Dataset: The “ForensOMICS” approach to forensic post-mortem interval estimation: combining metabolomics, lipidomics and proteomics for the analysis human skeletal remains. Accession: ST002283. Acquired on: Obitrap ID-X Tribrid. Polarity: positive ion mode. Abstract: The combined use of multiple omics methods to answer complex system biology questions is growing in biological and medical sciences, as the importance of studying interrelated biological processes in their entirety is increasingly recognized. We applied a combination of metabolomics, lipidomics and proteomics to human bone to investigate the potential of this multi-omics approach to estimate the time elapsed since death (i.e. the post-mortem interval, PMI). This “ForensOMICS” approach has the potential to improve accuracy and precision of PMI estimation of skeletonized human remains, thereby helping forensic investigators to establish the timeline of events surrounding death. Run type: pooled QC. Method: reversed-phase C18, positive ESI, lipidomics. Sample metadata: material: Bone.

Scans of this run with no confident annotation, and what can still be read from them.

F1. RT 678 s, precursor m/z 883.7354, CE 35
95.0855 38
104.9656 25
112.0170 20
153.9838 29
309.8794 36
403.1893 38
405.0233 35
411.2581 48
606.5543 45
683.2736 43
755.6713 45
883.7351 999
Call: Best ion formula, uncertain: C54H100NaO7+. Another ion of the same compound would help confirm this.

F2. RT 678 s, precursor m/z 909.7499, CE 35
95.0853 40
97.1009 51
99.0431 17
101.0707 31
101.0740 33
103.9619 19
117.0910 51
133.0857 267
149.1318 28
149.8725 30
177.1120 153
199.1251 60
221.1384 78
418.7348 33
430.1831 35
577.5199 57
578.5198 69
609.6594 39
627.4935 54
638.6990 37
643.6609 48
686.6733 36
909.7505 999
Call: Best ion formula, uncertain: C56H102NaO7+.
Annotated peaks: 95.0853 C7H11+; 97.1009 C7H13+; 99.0431 C5H7O2+; 117.0910 C6H13O2+; 149.1318 C11H17+; 577.5199 C37H69O4+; 627.4935 C38H68NaO5+; 909.7505 C56H102NaO7+ (precursor)

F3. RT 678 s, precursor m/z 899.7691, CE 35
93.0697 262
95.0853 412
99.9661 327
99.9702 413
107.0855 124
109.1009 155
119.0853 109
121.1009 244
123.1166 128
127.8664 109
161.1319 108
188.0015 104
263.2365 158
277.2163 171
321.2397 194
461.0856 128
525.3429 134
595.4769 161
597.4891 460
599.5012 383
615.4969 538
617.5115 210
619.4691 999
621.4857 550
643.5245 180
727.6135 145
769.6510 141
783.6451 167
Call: Best ion formula, uncertain: C57H103O7+. Another ion of the same compound would help confirm this. The spectrum may be mixed.

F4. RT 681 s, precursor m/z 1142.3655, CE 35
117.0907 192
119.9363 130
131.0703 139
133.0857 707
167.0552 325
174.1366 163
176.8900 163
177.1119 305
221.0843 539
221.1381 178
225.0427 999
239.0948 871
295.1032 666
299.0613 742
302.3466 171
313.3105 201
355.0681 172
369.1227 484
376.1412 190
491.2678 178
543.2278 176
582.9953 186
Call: Likely siloxane background ion. A better scan would help confirm this. Confidence 0.93.

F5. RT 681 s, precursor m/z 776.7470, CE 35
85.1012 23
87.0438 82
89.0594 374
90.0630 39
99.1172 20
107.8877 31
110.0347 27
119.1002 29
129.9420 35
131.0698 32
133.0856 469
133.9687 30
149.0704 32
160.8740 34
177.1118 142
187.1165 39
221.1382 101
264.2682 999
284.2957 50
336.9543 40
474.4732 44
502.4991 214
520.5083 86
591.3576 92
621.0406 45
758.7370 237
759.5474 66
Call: [M+H]+ of C50H97NO4; a weak lead is CCCCCCCCCCCCCC=CC(O)C(COC(=O)CCCCCCCCCCCCCCC)NC(=O)CCCCCCCCCCCCCCC or something close to it. Likely class: Fatty Acyls. Confidence 0.53.
Candidates for C50H97NO4 [M+H]+, with the chance of each: CCCCCCCCCCCCCC=CC(O)C(COC(=O)CCCCCCCCCCCCCCC)NC(=O)CCCCCCCCCCCCCCC 53%; CCCCCCCCCCCCCC=CC(O)C(CO)N(C(=O)CCCCCCCCCCCCCCC)C(=O)CCCCCCCCCCCCCCC 4%; something else 43%
Annotated peaks: 87.0438 C4H7O2+; 264.2682 C18H34N+; 502.4991 C34H64NO+; 520.5083 C34H66NO2+; 758.7370 C50H96NO3+ (H2O lost)

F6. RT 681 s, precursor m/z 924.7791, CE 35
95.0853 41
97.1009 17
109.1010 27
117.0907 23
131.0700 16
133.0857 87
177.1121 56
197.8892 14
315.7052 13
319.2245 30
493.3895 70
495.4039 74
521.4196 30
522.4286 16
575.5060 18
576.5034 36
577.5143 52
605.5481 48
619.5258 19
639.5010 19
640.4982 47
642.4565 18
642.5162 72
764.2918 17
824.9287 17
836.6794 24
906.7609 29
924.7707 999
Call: Low-mass fragments fit 131.0700 C6H11O3+, 117.0907 C6H13O2+, 109.1010 C8H13+, 97.1009 C7H13+, 95.0853 C7H11+. No formula scored well. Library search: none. The spectrum may be mixed.

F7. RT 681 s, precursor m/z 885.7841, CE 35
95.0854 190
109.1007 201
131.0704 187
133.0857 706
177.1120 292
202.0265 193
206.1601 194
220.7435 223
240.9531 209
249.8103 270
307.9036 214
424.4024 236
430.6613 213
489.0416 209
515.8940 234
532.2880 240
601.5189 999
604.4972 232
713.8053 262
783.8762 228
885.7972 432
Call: Low-mass fragments fit 131.0704 C6H11O3+, 109.1007 C8H13+, 95.0854 C7H11+. No formula scored well. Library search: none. The spectrum may be mixed.

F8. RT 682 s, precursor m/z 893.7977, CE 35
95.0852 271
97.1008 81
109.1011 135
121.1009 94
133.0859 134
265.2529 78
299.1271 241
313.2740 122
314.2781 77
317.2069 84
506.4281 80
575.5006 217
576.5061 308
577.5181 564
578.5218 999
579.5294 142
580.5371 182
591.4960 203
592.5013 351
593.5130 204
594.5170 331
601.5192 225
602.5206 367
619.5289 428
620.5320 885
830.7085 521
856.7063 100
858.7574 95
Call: The ion is C55H106NO7+. The selected precursor is its M+1 isotope peak.

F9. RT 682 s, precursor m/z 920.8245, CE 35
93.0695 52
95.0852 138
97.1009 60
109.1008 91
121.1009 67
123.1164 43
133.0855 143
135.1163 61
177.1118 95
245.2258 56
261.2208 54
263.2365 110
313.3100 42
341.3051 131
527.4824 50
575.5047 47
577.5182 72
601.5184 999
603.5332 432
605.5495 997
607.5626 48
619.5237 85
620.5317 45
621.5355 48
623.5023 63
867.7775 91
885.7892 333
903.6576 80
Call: The ion is C57H110NO7+. Likely class: Glycerolipids. Confidence 0.92.
Annotated peaks: 93.0695 C7H9+; 95.0852 C7H11+; 97.1009 C7H13+; 109.1008 C8H13+; 121.1009 C9H13+; 123.1164 C9H15+; 135.1163 C10H15+; 245.2258 C18H29+; 261.2208 C18H29O+; 263.2365 C18H31O+; 313.3100 C20H41O2+; 341.3051 C21H41O3+; 577.5182 C37H69O4+; 603.5332 C39H71O4+; 605.5495 C39H73O4+; 607.5626 C39H75O4+; 867.7775 C57H103O5+ (2 H2O + NH3 lost); 885.7892 C57H105O6+ (H2O + NH3 lost)

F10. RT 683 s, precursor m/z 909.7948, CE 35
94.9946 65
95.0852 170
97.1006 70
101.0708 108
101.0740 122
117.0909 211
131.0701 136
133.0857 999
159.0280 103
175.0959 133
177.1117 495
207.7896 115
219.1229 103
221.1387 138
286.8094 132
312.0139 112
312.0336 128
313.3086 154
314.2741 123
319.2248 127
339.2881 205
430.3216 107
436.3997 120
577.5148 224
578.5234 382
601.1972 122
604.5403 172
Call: Low-mass fragments fit 131.0701 C6H11O3+, 117.0909 C6H13O2+, 101.0708 C4H9N2O+, 97.1006 C7H13+, 95.0852 C7H11+. No formula scored well. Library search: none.

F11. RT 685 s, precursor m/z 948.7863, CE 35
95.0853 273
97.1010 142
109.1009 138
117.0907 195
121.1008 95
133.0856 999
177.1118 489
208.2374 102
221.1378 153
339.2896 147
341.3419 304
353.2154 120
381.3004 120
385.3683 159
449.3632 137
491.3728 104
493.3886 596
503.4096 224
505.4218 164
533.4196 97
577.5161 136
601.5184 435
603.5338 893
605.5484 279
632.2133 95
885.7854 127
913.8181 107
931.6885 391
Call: Low-mass fragments fit 121.1008 C9H13+, 117.0907 C6H13O2+, 109.1009 C8H13+, 97.1010 C7H13+, 95.0853 C7H11+. No formula scored well. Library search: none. The spectrum may be mixed.

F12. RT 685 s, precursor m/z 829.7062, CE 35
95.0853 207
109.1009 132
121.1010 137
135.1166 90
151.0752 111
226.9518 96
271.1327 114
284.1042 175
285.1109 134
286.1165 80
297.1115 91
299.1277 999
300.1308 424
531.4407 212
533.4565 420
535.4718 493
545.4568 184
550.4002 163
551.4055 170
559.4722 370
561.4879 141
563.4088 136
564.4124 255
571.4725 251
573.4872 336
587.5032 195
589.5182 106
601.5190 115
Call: Low-mass fragments fit 135.1166 C10H15+, 121.1010 C9H13+, 109.1009 C8H13+, 95.0853 C7H11+. No formula scored well. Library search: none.

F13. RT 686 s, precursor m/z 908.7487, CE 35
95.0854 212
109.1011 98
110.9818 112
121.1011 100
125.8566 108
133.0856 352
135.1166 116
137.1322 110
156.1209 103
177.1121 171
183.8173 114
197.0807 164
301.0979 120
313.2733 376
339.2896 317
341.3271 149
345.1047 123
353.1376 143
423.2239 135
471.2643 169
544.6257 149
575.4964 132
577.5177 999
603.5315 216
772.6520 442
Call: Low-mass fragments fit 137.1322 C10H17+, 135.1166 C10H15+, 121.1011 C9H13+, 109.1011 C8H13+, 95.0854 C7H11+. No formula scored well. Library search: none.

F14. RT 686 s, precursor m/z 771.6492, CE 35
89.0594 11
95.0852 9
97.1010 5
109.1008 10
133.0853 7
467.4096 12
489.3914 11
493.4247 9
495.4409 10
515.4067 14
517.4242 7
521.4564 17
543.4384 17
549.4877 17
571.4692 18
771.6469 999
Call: C47H88NaO6+; most likely C47H88O6 as [M+Na]+. No structure assigned. Likely class: Glycerolipids. Confidence 0.90.
Annotated peaks: 95.0852 C7H11+; 97.1010 C7H13+; 109.1008 C8H13+; 467.4096 C29H55O4+; 493.4247 C31H57O4+; 495.4409 C31H59O4+; 515.4067 C31H56NaO4+; 517.4242 C33H57O4+; 521.4564 C33H61O4+; 543.4384 C33H60NaO4+; 549.4877 C35H65O4+; 571.4692 C35H64NaO4+; 771.6469 C47H88NaO6+ (precursor)

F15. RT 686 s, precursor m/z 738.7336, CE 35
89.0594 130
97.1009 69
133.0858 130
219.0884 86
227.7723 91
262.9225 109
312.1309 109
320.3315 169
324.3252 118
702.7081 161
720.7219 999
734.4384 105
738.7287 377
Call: Likely the lipid Cer 47:0;O3 (C47H95NO4, [M+H]+). Confidence 0.73.
Annotated peaks: 97.1009 C7H13+; 320.3315 C22H42N+; 324.3252 C21H42NO+; 702.7081 C47H92NO2+ (2 H2O lost); 720.7219 C47H94NO3+ (H2O lost); 738.7287 C47H96NO4+ (precursor)

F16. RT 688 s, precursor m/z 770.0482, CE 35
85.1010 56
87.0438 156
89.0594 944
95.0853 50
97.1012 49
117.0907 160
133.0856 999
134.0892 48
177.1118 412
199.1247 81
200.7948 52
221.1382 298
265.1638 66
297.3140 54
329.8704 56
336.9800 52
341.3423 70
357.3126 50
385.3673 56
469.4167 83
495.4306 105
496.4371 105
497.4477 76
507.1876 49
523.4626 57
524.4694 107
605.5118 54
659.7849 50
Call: Low-mass fragments fit 117.0907 C6H13O2+, 95.0853 C7H11+, 89.0594 C4H9O2+, 87.0438 C4H7O2+, 85.1010 C6H13+. No formula scored well. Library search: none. The spectrum may be mixed.

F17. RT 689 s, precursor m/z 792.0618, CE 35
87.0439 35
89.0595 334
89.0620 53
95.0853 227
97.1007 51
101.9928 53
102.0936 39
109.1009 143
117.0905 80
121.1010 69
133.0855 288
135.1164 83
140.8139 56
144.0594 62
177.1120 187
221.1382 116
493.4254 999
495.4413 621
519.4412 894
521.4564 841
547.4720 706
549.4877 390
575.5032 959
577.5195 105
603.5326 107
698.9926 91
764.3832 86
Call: Low-mass fragments fit 135.1164 C10H15+, 121.1010 C9H13+, 117.0905 C6H13O2+, 109.1009 C8H13+, 97.1007 C7H13+, 95.0853 C7H11+, 89.0595 C4H9O2+. No formula scored well. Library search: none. The spectrum may be mixed.

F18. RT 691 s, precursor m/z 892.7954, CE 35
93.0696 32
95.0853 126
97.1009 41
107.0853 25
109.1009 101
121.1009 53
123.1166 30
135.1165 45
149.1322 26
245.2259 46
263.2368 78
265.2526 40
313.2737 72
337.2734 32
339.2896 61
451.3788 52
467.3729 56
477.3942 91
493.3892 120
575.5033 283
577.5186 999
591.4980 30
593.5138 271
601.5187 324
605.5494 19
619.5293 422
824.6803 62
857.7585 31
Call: C55H106NO7+; most likely C55H102O7 as [M+NH4]+. No structure assigned. Likely class: Glycerolipids. Confidence 0.96.
Annotated peaks: 95.0853 C7H11+; 97.1009 C7H13+; 109.1009 C8H13+; 121.1009 C9H13+; 135.1165 C10H15+; 245.2259 C18H29+; 263.2368 C18H31O+; 265.2526 C18H33O+; 313.2737 C19H37O3+; 339.2896 C21H39O3+; 451.3788 C28H51O4+; 467.3729 C28H51O5+; 477.3942 C30H53O4+; 493.3892 C30H53O5+; 575.5033 C37H67O4+; 577.5186 C37H69O4+; 593.5138 C37H69O5+; 619.5293 C39H71O5+

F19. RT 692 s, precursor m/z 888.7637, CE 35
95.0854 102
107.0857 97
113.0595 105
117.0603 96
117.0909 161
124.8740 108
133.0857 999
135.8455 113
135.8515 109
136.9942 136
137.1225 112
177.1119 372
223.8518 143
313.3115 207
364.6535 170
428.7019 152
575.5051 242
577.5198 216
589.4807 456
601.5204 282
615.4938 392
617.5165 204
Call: C55H102NO7+; most likely C55H98O7 as [M+NH4]+. No structure assigned. A better scan would help confirm this. Confidence 0.71. The spectrum may be mixed.
Annotated peaks: 95.0854 C7H11+; 107.0857 C8H11+; 113.0595 C6H9O2+; 117.0909 C6H13O2+; 577.5198 C37H69O4+; 589.4807 C37H65O5+
